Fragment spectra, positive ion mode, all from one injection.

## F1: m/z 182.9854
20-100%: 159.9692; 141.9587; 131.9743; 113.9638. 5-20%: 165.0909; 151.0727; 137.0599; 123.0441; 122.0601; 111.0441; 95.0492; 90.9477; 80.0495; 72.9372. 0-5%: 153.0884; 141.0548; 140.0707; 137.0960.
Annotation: Likely iron adduct ion: FeC5H7N2O2+. This scan alone may not settle the call. Observed at 55 s.

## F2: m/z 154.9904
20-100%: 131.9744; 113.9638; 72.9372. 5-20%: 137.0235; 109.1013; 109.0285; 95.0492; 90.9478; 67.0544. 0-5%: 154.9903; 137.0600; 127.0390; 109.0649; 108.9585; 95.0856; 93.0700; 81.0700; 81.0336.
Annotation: Likely inorganic or metal-containing ion. Observed at 56 s.

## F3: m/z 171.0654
20-100%: 171.0654 [C8H11O4+ precursor]; 153.0548 [C8H9O3+]; 148.9771; 125.0598 [C7H9O2+]; 113.0234 [C5H5O3+]; 111.0441 [C6H7O2+]; 89.0710; 85.0285 [C4H5O2+]; 72.0445. 5-20%: 154.0863; 153.0379; 152.0343; 126.0914; 97.0649 [C6H9O+]; 86.0965; 83.0856 [C6H11+]; 83.0492 [C5H7O+]; 69.0337 [C4H5O+].
Annotation: Ion C8H11O4+, likely [M+H]+ of C8H10O4; structure open. Observed at 56 s.

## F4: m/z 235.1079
20-100%: 235.1076 [C12H15N2O3+ precursor]; 217.0976 [C12H13N2O2+]. 5-20%: 218.1010. 0-5%: 211.9415; 203.1070; 193.9302; 189.1276; 185.0963; 179.1068; 175.1119; 161.0959; 159.1170; 158.0602 [C10H8NO+]; 157.1013; 147.1170; 139.0392; 119.0856.
Annotation: Ion C12H15N2O3+, likely [M+H]+ of C12H14N2O3; structure open. This scan alone may not settle the call. Observed at 56 s.
Candidates for C12H14N2O3 [M+H]+, with the chance of each: Bacilsubteramide A, CC(=O)NCCC1(O)C(=O)Nc2ccccc21 (32%); none of these (68%)

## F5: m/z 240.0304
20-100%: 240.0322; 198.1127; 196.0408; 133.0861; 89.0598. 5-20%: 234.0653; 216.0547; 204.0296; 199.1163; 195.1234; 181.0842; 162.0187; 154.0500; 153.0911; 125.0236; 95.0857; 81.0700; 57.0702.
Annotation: Tentative composition C8H11NNaO4S+. Another ion of the same compound would help confirm this. Observed at 57 s.

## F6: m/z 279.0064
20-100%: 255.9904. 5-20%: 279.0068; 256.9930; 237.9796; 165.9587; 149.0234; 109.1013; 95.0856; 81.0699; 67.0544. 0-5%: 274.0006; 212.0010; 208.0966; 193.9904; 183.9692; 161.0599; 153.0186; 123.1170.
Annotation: Tentative composition C11H10Cl2N2NaO+. Another ion of the same compound would help confirm this. Much of the strong signal is not assigned to this ion. Observed at 57 s.

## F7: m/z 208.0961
20-100%: 208.0960 [C11H14NO3+ precursor]; 191.0699 [C11H11O3+]; 176.0707 [C10H10NO2+]; 162.0549 [C9H8NO2+]; 148.0394 [C8H6NO2+]; 143.9970; 135.0444 [C8H7O2+]; 124.0735; 84.9598. 5-20%: 184.9694; 177.0542 [C10H9O3+]; 167.0695 [C9H11O3+]; 163.0747 [C10H11O2+]; 148.0756 [C9H10NO+]; 147.0805 [C10H11O+]; 121.0650 [C8H9O+]; 107.0106; 102.9704.
Annotation: Tentative composition C11H14NO3+. Observed at 58 s.

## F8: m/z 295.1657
20-100%: 86.0965 [C5H12N+]. 5-20%: 295.1653 [C15H23N2O4+ precursor]; 273.0057; 182.0812 [C9H12NO3+]. 0-5%: 277.2158; 272.0818; 258.0848; 254.9960; 168.9404; 166.0860; 165.0547; 164.0931; 137.0602; 136.0759; 120.0810; 69.0701.
Annotation: Tentatively H-Leu-Tyr-OH, CC(C)CC(N)C(=O)NC(Cc1ccc(O)cc1)C(=O)O or a related isomer (C15H22N2O4, [M+H]+). Observed at 58 s.
Candidates for C15H22N2O4 [M+H]+, with the chance of each: H-Leu-Tyr-OH, CC(C)CC(N)C(=O)NC(Cc1ccc(O)cc1)C(=O)O (62%); Ile-Tyr, CCC(C)C(N)C(=O)NC(Cc1ccc(O)cc1)C(=O)O (11%); none of these (27%)

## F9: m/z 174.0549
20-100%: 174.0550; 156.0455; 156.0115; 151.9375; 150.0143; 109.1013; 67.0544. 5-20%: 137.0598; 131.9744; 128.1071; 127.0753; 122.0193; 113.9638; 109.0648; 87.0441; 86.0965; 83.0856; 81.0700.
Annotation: Ion formula C10H8NO2+; adduct and structure open. This scan alone may not settle the call. Much of the strong signal is not assigned to this ion. Observed at 58 s.

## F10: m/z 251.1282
20-100%: 251.1283 [C14H19O4+ precursor]; 233.0804; 200.1464; 191.0695 [C11H11O3+]; 188.0706; 173.0595 [C11H9O2+]; 141.0548 [C7H9O3+]. 5-20%: 234.0791; 209.1165 [C12H17O3+]; 205.0852 [C12H13O3+]; 181.0861 [C10H13O3+]; 139.0392 [C7H7O3+]; 123.1170 [C9H15+]; 116.1070; 111.0804 [C7H11O+]; 81.0699 [C6H9+]; 59.0494 [C3H7O+]; 57.0702 [C4H9+].
Annotation: Tentative composition C14H19O4+. Observed at 58 s.
Candidates for C14H18O4 [M+H]+, with the chance of each: Vertinolide, CC=CC=CC(=O)CCC1(C)OC(=O)C(C)=C1O (20%); none of these (80%)

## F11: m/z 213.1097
20-100%: 172.0969; 151.0728 [C7H12NaO2+]. 5-20%: 195.0993 [C9H16NaO3+]; 181.0833 [C8H14NaO3+]; 163.0727; 57.0702 [C4H9+]. 0-5%: 183.0991; 153.0886 [C7H14NaO2+]; 152.0760; 149.9405; 138.0187; 114.0914; 88.0757; 85.0648; 84.0557.
Annotation: Tentative composition C9H18NaO4+. Another ion of the same compound would help confirm this. Observed at 59 s.

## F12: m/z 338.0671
20-100%: 303.0299 [C12H13Cl2N2O3+]; 285.0193 [C12H11Cl2N2O2+]; 273.0195 [C11H11Cl2N2O2+]. 5-20%: 286.0224; 274.0232; 255.0091 [C11H9Cl2N2O+]; 219.0320 [C11H8ClN2O+]; 206.0369 [C11H9ClNO+]; 184.1698; 176.0707 [C10H10NO2+]; 163.0867 [C9H11N2O+]; 158.0602 [C10H8NO+]; 146.0602 [C9H8NO+]. 0-5%: 304.0337; 175.0867; 173.0710; 130.0652; 118.0652.
Annotation: Ion C12H18Cl2N3O4+, likely [M+NH4]+ of C12H14Cl2N2O4; structure open. Likely class: Benzene and substituted derivatives. Observed at 59 s.
Candidates for C12H14Cl2N2O4 [M+NH4]+, with the chance of each: NC(=O)c1ccc(C(O)C(CO)NC(=O)C(Cl)Cl)cc1 (18%); O=CNc1ccc(C(O)C(CO)NC(=O)C(Cl)Cl)cc1 (in silico) (12%); none of these (70%)

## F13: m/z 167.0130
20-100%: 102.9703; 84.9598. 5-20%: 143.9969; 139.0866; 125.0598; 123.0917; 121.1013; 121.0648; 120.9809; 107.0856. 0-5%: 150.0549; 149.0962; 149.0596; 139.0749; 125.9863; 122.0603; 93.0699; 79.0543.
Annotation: Likely calcium adduct ion: CaC5H7N2O2+. This scan alone may not settle the call. Observed at 60 s.

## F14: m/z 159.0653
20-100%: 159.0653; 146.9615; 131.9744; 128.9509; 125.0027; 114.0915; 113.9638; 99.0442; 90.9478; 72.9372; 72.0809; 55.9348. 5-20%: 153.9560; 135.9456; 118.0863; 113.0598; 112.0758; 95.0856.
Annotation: Ion C7H11O4+, likely [M+H]+ of C7H10O4; structure open. Much of the strong signal is not assigned to this ion. Observed at 61 s.

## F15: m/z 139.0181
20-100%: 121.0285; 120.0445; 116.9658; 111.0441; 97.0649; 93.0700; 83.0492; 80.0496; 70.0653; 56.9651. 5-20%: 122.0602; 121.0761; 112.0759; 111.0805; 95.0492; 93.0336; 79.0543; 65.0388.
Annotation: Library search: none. No confident formula. Small ions: 65.0388 C5H5+. Observed at 62 s.

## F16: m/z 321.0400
20-100%: 285.0194 [C12H11Cl2N2O2+]; 273.0196 [C11H11Cl2N2O2+]; 255.9902. 5-20%: 270.0287; 255.0085 [C11H9Cl2N2O+]; 252.0184 [C9H12Cl2NO3+]; 226.0393; 219.0327 [C11H8ClN2O+]; 214.0158; 206.0362 [C11H9ClNO+]; 176.0713 [C10H10NO2+]; 175.0866 [C10H11N2O+]; 163.0866 [C9H11N2O+]; 158.0602 [C10H8NO+]; 151.0729; 146.0601 [C9H8NO+]; 130.0654 [C9H8N+]; 118.0652 [C8H8N+].
Annotation: Tentatively NC(=O)c1ccc(C(O)C(CO)NC(=O)C(Cl)Cl)cc1 or a related isomer (C12H14Cl2N2O4, [M+H]+). Observed at 62 s.
Candidates for C12H14Cl2N2O4 [M+H]+, with the chance of each: NC(=O)c1ccc(C(O)C(CO)NC(=O)C(Cl)Cl)cc1 (36%); O=CNc1ccc(C(O)C(CO)NC(=O)C(Cl)Cl)cc1 (in silico) (3%); none of these (61%)

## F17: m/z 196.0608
20-100%: 154.0499 [C7H8NO3+]; 136.0394 [C7H6NO2+]. 5-20%: 178.0499 [C9H8NO3+]; 165.0884; 163.0727; 137.0597 [C8H9O2+]. 0-5%: 196.0599 [C9H10NO4+ precursor]; 178.0859; 137.0433; 113.9637; 109.0648; 89.0598; 81.0699.
Annotation: Tentatively N-Acetyl Mesalazine, CC(=O)Nc1ccc(O)c(C(=O)O)c1 or a related isomer (C9H9NO4, [M+H]+). Observed at 62 s.
Candidates for C9H9NO4 [M+H]+, with the chance of each: 4-acetamidosalicylic acid, CC(=O)Nc1ccc(C(=O)O)c(O)c1 (9%); N-Acetyl Mesalazine, CC(=O)Nc1ccc(O)c(C(=O)O)c1 (7%); 3-Acetamido-4-hydroxybenzoic acid, CC(=O)Nc1cc(C(=O)O)ccc1O (3%); none of these (81%)

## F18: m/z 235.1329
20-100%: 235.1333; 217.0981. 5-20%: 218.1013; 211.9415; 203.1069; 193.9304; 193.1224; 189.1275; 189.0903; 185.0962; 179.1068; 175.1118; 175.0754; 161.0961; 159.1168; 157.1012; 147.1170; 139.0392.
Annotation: Ion formula C14H19O3+; adduct and structure open. Observed at 63 s.

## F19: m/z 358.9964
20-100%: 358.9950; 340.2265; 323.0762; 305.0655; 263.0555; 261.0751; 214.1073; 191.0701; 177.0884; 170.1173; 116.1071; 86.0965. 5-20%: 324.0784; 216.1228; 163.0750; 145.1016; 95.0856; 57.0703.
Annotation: Tentative composition C12H14Cl2KN2O4+. Another ion of the same compound would help confirm this. Much of the strong signal is not assigned to this ion. Observed at 63 s.

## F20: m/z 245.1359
20-100%: 227.1252 [C8H15N6O2+]; 195.0991 [C7H11N6O+]; 165.0885 [C6H9N6+]; 151.0728. 0-5%: 213.1096; 196.1026; 183.0992; 181.0835 [C6H9N6O+]; 166.0930; 163.0727 [C6H7N6+].
Annotation: Ion C8H17N6O3+, likely [M+H]+ of C8H16N6O3; structure open. Observed at 63 s.
Candidates for C8H16N6O3 [M+H]+, with the chance of each: COCNc1nc(NCO)nc(NCOC)n1 (30%); COCN(COC)c1nc(N)nc(NCO)n1 (18%); none of these (52%)

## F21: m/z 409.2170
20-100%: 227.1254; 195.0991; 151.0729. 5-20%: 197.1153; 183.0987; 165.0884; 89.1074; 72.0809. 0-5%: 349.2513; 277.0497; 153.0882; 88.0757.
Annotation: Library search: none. No confident formula. Small ions: 89.1074 C4H13N2+, 72.0809 C4H10N+. Observed at 64 s.

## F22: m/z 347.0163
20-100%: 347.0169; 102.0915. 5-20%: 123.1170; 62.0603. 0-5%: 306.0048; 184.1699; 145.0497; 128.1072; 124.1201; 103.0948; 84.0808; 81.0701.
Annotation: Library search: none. No confident formula. Small ions: 123.1170 C9H15+, 102.0915 C5H12NO+, 62.0603 C2H8NO+. Observed at 65 s.

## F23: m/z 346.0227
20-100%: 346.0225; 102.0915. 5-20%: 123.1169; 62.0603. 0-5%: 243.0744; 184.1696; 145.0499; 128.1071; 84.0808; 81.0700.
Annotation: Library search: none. No confident formula. Small ions: 123.1169 C9H15+, 102.0915 C5H12NO+, 62.0603 C2H8NO+. Observed at 65 s.

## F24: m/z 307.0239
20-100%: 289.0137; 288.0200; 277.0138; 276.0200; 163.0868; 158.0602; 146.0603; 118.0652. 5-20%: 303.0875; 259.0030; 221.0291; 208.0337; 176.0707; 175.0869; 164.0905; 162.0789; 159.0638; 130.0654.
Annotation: Likely metal adduct ion. Observed at 65 s.

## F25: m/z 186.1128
20-100%: 140.0707 [C7H10NO2+]; 123.0806 [C8H11O+]; 121.1013; 116.0707 [C5H10NO2+]; 102.0915 [C5H12NO+]; 102.0551 [C4H8NO2+]; 85.0285 [C4H5O2+]; 81.0700 [C6H9+]; 70.0653 [C4H8N+]; 57.0702 [C4H9+]. 5-20%: 181.9510; 167.1067; 163.9407; 123.1169; 95.0856 [C7H11+]; 93.0700 [C7H9+]; 85.0649 [C5H9O+]; 79.0543 [C6H7+].
Annotation: Ion C9H16NO3+, likely [M+H]+ of C9H15NO3; structure open. Observed at 66 s.

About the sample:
Organism or sample type: Alternaria
Instrument: Q Exactive
Sample: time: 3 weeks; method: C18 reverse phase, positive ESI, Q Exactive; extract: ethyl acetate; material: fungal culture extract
Title: Chemical and Genetic Fungal Diversity
Keywords: LCMS, ALTERNARIA
MassIVE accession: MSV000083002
